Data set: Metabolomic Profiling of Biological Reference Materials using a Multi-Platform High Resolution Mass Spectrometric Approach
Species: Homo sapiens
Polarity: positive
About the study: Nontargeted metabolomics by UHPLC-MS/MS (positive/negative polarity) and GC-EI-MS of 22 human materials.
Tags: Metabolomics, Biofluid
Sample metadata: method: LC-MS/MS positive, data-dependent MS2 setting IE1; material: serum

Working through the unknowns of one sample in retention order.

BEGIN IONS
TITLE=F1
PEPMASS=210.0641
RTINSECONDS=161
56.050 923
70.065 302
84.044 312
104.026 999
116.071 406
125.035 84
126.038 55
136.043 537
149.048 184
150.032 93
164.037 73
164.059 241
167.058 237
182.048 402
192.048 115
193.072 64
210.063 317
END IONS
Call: Precursor loses HNCO to 167.058, CH2O2 to 164.059. Low-mass fragments fit 125.035 C5H5N2O2+, 116.071 C5H10NO2+, 84.044 C4H6NO+, 70.065 C4H8N+, 56.050 C3H6N+.

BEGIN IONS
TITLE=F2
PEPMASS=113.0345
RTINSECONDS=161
70.029 311 C3H4NO+
70.065 48
71.068 29
71.929 23
71.940 65
72.937 11
89.951 15
95.013 10
95.024 18 C4H3N2O+
96.008 180 C4H2NO2+
113.035 999 precursor
END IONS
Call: [M+H]+ of C4H4N2O2; best candidate, uncertain: Uracil, O=c1cc[nH]c(=O)[nH]1.
Chance of each structure for C4H4N2O2 [M+H]+: Uracil, O=c1cc[nH]c(=O)[nH]1 (62%); something else (38%)

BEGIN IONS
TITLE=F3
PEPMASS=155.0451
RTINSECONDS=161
56.050 31 C3H6N+
68.050 136 C4H6N+
69.008 12 C2HN2O+
69.034 22 C4H5O+
69.992 35 C2NO2+
72.937 48
84.044 297 C4H6NO+
87.019 22 C2H3N2O2+
90.948 35
95.061 39
110.024 27 C5H4NO2+
112.014 50
112.039 242 C5H6NO2+
113.964 83
127.050 54 C5H7N2O2+
128.035 24 C5H6NO3+
130.050 27
131.974 67
132.020 25
137.071 92
149.961 11
150.031 11
155.045 999 precursor
END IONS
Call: Likely formula C6H6N2O3 ([M+H]+, ion C6H7N2O3+).
Chance of each structure for C6H6N2O3 [M+H]+: 2-(2,4-dioxo-1H-pyrimidin-5-yl)acetaldehyde, O=CCc1c[nH]c(=O)[nH]c1=O (11%); something else (89%)

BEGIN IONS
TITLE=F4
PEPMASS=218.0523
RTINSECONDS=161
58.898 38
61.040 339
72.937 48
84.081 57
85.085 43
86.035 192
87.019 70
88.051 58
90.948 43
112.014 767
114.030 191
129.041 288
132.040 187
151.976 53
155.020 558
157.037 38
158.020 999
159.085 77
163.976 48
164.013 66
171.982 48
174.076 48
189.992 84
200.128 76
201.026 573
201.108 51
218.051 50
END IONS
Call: Precursor loses NH3 to 201.026.

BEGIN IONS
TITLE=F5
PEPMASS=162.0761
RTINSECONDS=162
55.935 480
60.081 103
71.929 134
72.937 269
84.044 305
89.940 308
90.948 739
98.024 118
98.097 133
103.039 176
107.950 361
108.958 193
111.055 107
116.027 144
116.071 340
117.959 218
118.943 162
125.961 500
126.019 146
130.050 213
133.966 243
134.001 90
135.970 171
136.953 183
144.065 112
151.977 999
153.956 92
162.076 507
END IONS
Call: Likely formula C6H11NO4 ([M+H]+, ion C6H12NO4+). Much of the strong signal is not assigned to this ion.

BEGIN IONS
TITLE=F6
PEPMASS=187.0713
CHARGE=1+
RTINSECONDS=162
55.935 153
70.065 465 C4H8N+
70.958 46
83.086 58 C6H11+
88.022 259
88.968 149
90.948 76
98.060 43 C5H8NO+
99.055 298 C4H7N2O+
105.935 33
106.979 37
113.071 481 C5H9N2O+
114.055 912 C5H8NO2+
115.087 76 C5H11N2O+
116.071 34
127.050 259 C5H7N2O2+
128.951 999
130.966 37
133.007 57
140.986 31
141.066 55 C6H9N2O2+
146.961 968
148.977 73
159.077 132 C6H11N2O3+
169.008 68
169.061 765 C7H9N2O3+
187.072 70 precursor
END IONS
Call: Likely formula C7H10N2O4 ([M+H]+, ion C7H11N2O4+).
Chance of each structure for C7H10N2O4 [M+H]+: aspartyl-alanyl-diketopiperazine, CC1NC(=O)C(CC(=O)O)NC1=O (18%); something else (82%)

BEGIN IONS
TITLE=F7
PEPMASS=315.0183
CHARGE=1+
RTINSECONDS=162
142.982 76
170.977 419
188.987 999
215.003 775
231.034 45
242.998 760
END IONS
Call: Candidate ion formulas, none certain: C14H13Cl2O4+ 0.15.

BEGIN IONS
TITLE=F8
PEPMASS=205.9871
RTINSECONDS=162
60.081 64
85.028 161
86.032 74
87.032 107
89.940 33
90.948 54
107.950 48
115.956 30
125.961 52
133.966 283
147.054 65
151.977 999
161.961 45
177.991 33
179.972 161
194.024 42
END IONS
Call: Reads as inorganic or metal-containing ion.

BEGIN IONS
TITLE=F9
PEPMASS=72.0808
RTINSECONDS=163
53.039 37
55.055 999 C4H7+
56.050 48 C3H6N+
57.058 287
72.081 774 precursor
END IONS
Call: The ion is C4H10N+.

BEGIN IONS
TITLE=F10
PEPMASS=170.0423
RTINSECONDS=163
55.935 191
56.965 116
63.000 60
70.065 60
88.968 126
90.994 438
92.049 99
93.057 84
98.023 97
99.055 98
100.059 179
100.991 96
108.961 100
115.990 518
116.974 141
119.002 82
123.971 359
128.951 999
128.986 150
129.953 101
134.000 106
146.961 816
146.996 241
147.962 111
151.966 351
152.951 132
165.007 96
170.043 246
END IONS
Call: The ion is C5H9NNaO4+. Another ion of the same compound would help confirm this.

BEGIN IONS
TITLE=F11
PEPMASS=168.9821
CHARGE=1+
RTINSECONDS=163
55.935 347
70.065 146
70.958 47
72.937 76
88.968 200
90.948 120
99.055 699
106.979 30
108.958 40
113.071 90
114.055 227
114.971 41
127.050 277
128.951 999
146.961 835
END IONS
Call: Probably not a sample metabolite as such: iron adduct ion, FeC5H7NO2+.

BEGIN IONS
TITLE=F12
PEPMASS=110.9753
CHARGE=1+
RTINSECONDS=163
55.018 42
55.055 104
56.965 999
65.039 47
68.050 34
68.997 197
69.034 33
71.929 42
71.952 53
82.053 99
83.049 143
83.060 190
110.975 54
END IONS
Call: Probably not a sample metabolite as such: calcium adduct ion, CaC3H3O2+.

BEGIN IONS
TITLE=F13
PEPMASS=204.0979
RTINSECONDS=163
60.081 242 C3H10N+
85.028 999 C4H5O2+
144.102 39
145.050 298 C6H9O4+
END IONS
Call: Best ion formula, uncertain: C7H14N3O4+. Another ion of the same compound would help confirm this.

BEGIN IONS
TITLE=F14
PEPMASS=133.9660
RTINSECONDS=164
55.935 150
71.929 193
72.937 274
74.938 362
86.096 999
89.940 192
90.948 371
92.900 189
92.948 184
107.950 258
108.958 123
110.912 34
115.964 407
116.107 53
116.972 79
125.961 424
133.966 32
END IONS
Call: Reads as inorganic or metal-containing ion.

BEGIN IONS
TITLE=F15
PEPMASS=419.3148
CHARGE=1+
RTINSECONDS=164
57.070 349 C4H9+
71.086 999 C5H11+
85.101 420 C6H13+
88.103 59
149.023 506 C8H5O3+
189.140 87
END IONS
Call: Likely formula C26H42O4 ([M+H]+, ion C26H43O4+). Likely class: Benzene and substituted derivatives.
Chance of each structure for C26H42O4 [M+H]+: Diisononyl phthalate, CC(C)CCCCCCOC(=O)c1ccccc1C(=O)OCCCCCCC(C)C (30%); Bis(3,5,5-trimethylhexyl) phthalate, CC(CCOC(=O)c1ccccc1C(=O)OCCC(C)CC(C)(C)C)CC(C)(C)C (5%); bis(2,4-dimethylheptyl) benzene-1,2-dicarboxylate, CCCC(C)CC(C)COC(=O)c1ccccc1C(=O)OCC(C)CC(C)CCC (3%); something else (62%)

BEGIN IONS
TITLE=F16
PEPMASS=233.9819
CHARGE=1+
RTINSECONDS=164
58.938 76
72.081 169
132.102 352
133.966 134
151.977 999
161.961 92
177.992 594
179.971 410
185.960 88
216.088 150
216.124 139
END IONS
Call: Reads as metal adduct ion.

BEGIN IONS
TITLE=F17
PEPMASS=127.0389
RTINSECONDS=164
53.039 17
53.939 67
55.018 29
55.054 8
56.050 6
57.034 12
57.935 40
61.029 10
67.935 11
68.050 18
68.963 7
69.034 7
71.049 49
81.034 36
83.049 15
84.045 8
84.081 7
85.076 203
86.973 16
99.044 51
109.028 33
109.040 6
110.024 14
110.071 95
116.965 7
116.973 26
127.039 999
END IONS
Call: The ion is C6H7O3+.

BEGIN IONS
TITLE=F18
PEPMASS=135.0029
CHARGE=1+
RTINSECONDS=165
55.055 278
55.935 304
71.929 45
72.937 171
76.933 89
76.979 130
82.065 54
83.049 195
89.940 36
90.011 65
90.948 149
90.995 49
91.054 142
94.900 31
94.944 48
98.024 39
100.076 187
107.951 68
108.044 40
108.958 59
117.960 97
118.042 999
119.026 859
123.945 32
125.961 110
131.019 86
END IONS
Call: No confident match or formula.

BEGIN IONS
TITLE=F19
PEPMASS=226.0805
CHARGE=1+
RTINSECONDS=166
63.963 57
72.081 125 C4H10N+
73.084 88
78.041 69
113.963 89
141.978 999
152.079 169 C5H11N3NaO+
158.994 99
184.025 88
198.085 374 C6H13N3NaO3+
201.041 112
204.805 68
209.053 489 C7H10N2NaO4+
226.079 959 precursor
END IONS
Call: Best ion formula, uncertain: C7H13N3NaO4+. This scan alone may not settle the call.
